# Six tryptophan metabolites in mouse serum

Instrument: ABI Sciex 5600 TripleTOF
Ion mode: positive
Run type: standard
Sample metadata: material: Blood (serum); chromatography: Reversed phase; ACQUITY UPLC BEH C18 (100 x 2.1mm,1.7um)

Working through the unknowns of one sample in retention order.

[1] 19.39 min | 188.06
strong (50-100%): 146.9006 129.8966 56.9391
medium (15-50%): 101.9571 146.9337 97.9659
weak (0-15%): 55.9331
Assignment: Likely inorganic or metal-containing ion. Confidence 0.80.

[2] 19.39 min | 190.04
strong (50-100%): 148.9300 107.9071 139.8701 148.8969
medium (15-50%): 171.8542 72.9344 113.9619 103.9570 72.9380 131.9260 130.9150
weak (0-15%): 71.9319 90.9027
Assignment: Likely inorganic or metal-containing ion. Confidence 0.80.

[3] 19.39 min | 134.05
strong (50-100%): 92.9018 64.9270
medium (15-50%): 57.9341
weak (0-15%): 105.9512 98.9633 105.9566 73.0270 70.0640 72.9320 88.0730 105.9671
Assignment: Likely inorganic or metal-containing ion. Confidence 0.80.

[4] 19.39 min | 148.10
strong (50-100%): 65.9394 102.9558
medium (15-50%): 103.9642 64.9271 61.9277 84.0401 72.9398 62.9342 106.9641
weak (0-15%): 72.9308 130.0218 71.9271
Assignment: Likely inorganic or metal-containing ion. This scan alone may not settle the call. Confidence 0.78.

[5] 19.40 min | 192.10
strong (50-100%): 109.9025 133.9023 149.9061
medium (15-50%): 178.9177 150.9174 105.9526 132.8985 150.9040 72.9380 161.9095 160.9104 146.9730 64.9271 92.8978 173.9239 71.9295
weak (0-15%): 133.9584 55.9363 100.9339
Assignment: Likely inorganic or metal-containing ion. Confidence 0.80.

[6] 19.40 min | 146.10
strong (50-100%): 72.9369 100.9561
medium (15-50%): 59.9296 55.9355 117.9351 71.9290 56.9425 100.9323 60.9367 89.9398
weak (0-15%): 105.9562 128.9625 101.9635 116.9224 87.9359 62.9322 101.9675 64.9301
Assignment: Likely inorganic or metal-containing ion. Confidence 0.80.

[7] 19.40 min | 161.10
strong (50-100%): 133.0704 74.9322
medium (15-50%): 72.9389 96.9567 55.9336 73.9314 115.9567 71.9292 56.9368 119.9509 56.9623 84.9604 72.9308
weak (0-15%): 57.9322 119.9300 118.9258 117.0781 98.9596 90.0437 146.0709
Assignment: Likely inorganic or metal-containing ion. Confidence 0.80.

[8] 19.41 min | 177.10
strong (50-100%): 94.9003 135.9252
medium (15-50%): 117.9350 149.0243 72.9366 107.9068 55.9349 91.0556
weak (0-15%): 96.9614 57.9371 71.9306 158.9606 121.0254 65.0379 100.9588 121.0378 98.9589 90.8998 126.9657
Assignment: Likely inorganic or metal-containing ion. Confidence 0.80.
